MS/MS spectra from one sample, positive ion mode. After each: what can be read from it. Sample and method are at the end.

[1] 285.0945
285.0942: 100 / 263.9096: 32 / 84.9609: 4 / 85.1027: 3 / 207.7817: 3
Best ion formula, uncertain: C11H18NaO7+. This ion alone may not settle the call. tR 91 s.

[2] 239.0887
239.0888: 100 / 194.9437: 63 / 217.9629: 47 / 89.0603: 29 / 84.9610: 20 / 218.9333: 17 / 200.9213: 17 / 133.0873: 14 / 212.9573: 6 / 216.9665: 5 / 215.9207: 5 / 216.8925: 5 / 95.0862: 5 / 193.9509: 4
Best ion formula, uncertain: C10H16NaO5+. This ion alone may not settle the call. Some main peaks are unassigned, so the spectrum may be mixed. tR 93 s.

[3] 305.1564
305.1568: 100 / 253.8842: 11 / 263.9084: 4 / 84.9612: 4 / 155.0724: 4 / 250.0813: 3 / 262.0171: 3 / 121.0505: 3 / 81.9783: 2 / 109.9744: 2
Composition C12H26NaO7+; not identified further. This ion alone may not settle the call. tR 94 s.

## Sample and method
Organism or sample type: Homo sapiens
Acquired on: Q Exactive
Preparation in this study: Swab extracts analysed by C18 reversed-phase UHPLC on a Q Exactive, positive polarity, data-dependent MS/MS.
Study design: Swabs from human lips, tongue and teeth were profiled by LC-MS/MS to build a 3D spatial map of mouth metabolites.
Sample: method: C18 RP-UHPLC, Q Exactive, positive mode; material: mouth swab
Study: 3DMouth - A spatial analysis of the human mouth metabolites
